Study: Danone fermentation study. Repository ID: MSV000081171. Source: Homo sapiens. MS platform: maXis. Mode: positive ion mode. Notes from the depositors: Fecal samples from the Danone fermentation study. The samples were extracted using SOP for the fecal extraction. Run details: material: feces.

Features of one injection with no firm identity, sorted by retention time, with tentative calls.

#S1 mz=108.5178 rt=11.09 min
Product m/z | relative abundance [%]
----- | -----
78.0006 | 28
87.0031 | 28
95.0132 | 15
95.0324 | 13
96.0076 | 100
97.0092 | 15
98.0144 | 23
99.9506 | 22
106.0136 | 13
Unassigned.

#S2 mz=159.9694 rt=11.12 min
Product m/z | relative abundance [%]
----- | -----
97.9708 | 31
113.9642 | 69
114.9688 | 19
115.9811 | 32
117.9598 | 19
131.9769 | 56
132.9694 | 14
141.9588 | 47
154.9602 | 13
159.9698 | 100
Likely inorganic or metal-containing ion.

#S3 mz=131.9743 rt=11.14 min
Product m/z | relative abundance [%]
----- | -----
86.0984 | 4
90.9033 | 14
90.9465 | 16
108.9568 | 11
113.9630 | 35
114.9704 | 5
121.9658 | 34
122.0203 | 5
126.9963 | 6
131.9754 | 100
Likely inorganic or metal-containing ion.

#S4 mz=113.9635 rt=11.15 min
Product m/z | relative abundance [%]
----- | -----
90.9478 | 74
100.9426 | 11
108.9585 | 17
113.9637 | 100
Reads as iron adduct ion (FeC2H4NO+).

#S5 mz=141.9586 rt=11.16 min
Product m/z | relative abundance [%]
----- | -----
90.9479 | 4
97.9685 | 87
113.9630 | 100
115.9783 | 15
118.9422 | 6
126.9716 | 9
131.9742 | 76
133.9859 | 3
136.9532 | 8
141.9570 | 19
Likely inorganic or metal-containing ion.

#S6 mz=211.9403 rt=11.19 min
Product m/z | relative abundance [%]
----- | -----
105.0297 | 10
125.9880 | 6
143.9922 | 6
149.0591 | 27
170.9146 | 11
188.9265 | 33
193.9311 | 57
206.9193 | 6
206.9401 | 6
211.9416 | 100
Likely inorganic or metal-containing ion.

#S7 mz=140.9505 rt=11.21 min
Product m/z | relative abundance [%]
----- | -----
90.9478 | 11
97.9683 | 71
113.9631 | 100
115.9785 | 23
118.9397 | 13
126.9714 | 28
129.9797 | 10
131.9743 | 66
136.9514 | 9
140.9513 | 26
Likely inorganic or metal-containing ion.

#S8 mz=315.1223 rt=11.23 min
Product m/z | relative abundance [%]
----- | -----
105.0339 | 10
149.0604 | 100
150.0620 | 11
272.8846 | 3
Likely Diethylene glycol dibenzoate, O=C(OCCOCCOC(=O)c1ccccc1)c1ccccc1 (C18H18O5, [M+H]+). This scan alone may not settle the call.
Candidates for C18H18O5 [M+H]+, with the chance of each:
  83% Diethylene glycol dibenzoate, O=C(OCCOCCOC(=O)c1ccccc1)c1ccccc1
  17% other
Annotated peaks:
  149.0604 = C9H9O2+ (piece *CCOC(=O)c1ccccc1)
  105.0339 = C7H5O+ benzoyl

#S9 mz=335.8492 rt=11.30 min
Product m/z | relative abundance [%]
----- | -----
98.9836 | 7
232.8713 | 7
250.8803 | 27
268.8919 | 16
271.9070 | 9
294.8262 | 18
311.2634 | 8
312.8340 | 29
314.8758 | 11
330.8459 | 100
Likely inorganic or metal-containing ion.

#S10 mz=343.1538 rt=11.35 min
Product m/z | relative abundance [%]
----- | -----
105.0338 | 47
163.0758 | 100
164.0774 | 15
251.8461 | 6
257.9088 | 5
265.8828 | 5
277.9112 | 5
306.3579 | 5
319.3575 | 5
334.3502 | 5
Likely Di(propylene glycol) dibenzoate, CC(COCC(C)OC(=O)c1ccccc1)OC(=O)c1ccccc1 or a close isomer (C20H22O5, [M+H]+). This scan alone may not settle the call.
Candidates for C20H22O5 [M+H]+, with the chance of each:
  47% Di(propylene glycol) dibenzoate, CC(COCC(C)OC(=O)c1ccccc1)OC(=O)c1ccccc1
  7% 2-(2-benzoyloxypropoxy)propyl benzoate, CC(COC(=O)c1ccccc1)OCC(C)OC(=O)c1ccccc1
  5% 3-(3-benzoyloxypropoxy)propyl benzoate, O=C(OCCCOCCCOC(=O)c1ccccc1)c1ccccc1
  41% other
Annotated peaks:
  163.0758 = C10H11O2+
  105.0338 = C7H5O+

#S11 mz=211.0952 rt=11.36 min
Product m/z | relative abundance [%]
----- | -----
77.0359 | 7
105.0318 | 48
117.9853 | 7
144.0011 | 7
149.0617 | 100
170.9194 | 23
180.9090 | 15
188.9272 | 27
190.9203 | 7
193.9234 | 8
Ion formula probably C11H15O4+. This scan alone may not settle the call. Some main peaks are unassigned, so the spectrum may be mixed.

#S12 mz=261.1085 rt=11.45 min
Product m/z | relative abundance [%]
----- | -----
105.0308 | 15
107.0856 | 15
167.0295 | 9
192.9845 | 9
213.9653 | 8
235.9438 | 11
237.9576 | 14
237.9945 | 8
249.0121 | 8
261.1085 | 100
Ion formula probably C13H18NaO4+. This ion alone may not settle the call.

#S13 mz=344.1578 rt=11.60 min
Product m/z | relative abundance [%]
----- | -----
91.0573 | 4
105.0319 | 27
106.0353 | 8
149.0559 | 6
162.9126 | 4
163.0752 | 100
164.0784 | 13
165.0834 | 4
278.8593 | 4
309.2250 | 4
Tentatively Di(propylene glycol) dibenzoate, CC(COCC(C)OC(=O)c1ccccc1)OC(=O)c1ccccc1 or a related isomer (C20H22O5, [M+H]+). What was isolated is the M+1 isotope of that ion.

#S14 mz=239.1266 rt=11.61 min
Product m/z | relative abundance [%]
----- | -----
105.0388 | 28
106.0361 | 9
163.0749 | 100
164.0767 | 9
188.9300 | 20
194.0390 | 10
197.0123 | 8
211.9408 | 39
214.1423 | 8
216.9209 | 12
C13H19O4+; most likely C13H18O4 as [M+H]+. No structure assigned. This scan alone may not settle the call.
Candidates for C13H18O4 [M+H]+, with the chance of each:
  7% 1-(2-hydroxypropoxy)propan-2-yl benzoate, CC(O)COCC(C)OC(=O)c1ccccc1
  4% 1-(1-hydroxypropan-2-yloxy)propan-2-yl benzoate, CC(CO)OCC(C)OC(=O)c1ccccc1
  89% other
Annotated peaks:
  163.0749 = C10H11O2+ (C3H8O2 lost)

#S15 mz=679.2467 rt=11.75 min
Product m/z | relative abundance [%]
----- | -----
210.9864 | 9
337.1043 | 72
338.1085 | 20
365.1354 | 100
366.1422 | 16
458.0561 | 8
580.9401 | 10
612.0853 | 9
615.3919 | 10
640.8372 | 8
Ion formula probably C35H35N8O5S+. This scan alone may not settle the call.
Candidates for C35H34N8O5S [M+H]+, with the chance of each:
  19% [C-]#[N+]C(=Cc1cc2c(s1)-c1ccc(N(C)CCOC(=O)NCc3ccc(COc4nc(N)nc5nc[nH]c45)cc3)cc1C2(C)C)C(=O)OC
  9% COC(=O)C(C#N)=Cc1cc2c(s1)-c1ccc(N(C)CCOC(=O)NCc3ccc(COc4nc(N)nc5nc[nH]c45)cc3)cc1C2(C)C
  72% other

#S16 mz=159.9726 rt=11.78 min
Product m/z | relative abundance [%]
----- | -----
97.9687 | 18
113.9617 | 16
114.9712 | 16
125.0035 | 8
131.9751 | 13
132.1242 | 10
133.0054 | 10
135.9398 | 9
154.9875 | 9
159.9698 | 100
Likely inorganic or metal-containing ion.

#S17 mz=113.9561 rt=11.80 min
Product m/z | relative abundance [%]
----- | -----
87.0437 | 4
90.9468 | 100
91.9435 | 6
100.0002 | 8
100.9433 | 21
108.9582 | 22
Likely inorganic or metal-containing ion. This scan alone may not settle the call.

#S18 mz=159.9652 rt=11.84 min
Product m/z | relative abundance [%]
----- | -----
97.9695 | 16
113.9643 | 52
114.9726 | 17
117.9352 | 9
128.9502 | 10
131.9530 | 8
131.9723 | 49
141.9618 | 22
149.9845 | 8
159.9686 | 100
Likely inorganic or metal-containing ion.

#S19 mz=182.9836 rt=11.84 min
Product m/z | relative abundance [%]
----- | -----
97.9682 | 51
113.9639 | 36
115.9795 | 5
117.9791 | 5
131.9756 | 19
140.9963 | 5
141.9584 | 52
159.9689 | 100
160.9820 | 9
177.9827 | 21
Likely inorganic or metal-containing ion.

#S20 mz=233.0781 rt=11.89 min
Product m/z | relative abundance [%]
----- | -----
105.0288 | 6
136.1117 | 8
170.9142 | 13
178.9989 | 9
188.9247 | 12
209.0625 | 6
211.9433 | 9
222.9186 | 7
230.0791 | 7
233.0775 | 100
The ion is C11H14NaO4+. This ion alone may not settle the call.

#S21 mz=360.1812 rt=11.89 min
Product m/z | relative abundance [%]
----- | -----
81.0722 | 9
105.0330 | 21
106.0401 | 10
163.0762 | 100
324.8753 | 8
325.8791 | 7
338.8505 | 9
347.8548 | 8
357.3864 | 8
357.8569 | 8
Ion formula probably C20H26NO5+.

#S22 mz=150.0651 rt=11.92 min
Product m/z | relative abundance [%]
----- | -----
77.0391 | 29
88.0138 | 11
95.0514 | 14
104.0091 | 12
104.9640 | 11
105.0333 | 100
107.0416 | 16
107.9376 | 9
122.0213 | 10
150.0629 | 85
Ion formula probably C7H8N3O+. This scan alone may not settle the call.

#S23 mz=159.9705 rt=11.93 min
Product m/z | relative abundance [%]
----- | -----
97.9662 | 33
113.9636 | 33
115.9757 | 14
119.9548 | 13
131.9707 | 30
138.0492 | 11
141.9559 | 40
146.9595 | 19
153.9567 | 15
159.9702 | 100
Likely inorganic or metal-containing ion.

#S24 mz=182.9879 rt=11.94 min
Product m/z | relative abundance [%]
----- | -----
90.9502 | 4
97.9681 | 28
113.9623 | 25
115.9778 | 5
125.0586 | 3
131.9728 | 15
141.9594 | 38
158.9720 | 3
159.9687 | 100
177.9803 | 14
Likely inorganic or metal-containing ion.

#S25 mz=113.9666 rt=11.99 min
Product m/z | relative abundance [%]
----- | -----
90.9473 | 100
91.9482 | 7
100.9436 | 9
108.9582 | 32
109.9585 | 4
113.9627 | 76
Likely inorganic or metal-containing ion. This scan alone may not settle the call.

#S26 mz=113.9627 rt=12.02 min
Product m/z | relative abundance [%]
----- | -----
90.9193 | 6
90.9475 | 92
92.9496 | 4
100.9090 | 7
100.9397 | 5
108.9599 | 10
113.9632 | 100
Likely inorganic or metal-containing ion.

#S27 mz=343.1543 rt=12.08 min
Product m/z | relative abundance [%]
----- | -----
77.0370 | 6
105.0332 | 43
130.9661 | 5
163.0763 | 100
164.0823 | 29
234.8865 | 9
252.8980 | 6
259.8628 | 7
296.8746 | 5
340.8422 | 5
Ion formula probably C20H23O5+. This scan alone may not settle the call.

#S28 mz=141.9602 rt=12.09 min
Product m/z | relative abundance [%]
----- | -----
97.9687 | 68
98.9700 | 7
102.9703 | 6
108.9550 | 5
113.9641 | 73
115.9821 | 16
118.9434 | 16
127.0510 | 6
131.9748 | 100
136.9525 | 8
Likely inorganic or metal-containing ion.

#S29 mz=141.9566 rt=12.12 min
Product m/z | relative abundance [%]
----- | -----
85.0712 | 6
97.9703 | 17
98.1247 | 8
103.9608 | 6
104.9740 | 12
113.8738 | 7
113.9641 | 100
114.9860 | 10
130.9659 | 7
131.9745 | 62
Likely inorganic or metal-containing ion. This scan alone may not settle the call.

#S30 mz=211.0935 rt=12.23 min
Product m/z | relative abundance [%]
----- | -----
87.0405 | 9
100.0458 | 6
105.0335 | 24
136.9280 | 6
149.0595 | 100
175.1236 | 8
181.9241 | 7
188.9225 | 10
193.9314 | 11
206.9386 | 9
Ion formula probably C9H16NaO4+. This scan alone may not settle the call.

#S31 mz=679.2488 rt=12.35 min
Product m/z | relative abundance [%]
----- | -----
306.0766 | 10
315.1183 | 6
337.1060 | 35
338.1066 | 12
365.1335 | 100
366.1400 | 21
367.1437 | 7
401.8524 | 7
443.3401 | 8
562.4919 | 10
Ion formula probably C35H35N8O5S+. This scan alone may not settle the call.
Candidates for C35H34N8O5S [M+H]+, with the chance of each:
  13% [C-]#[N+]C(=Cc1cc2c(s1)-c1ccc(N(C)CCOC(=O)NCc3ccc(COc4nc(N)nc5nc[nH]c45)cc3)cc1C2(C)C)C(=O)OC
  8% COC(=O)C(C#N)=Cc1cc2c(s1)-c1ccc(N(C)CCOC(=O)NCc3ccc(COc4nc(N)nc5nc[nH]c45)cc3)cc1C2(C)C
  79% other

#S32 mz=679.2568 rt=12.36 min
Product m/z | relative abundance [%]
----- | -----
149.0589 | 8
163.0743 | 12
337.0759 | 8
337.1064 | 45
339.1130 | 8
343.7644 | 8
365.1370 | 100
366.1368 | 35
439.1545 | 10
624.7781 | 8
Tentative formulas, best first: C31H44NaO15+ (63% of fragment height).

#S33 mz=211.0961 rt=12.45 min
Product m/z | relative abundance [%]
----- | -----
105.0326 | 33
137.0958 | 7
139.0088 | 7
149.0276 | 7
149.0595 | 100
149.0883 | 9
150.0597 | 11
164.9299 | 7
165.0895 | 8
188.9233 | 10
Likely 2-(2-Hydroxyethoxy)ethyl benzoate, O=C(OCCOCCO)c1ccccc1 (C11H14O4, [M+H]+). Likely class: Benzene and substituted derivatives. This scan alone may not settle the call.
Candidates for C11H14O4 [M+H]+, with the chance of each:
  71% 2-(2-Hydroxyethoxy)ethyl benzoate, O=C(OCCOCCO)c1ccccc1
  29% other
Annotated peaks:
  149.0595 = C9H9O2+ (piece *CCOC(=O)c1ccccc1)
  137.0958 = C9H13O+ (C2H2O3 lost)
  105.0326 = C7H5O+ benzoyl

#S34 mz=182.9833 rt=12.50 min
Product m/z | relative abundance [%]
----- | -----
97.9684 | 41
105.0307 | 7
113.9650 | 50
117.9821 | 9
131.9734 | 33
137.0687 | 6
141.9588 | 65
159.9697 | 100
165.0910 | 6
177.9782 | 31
Likely inorganic or metal-containing ion.
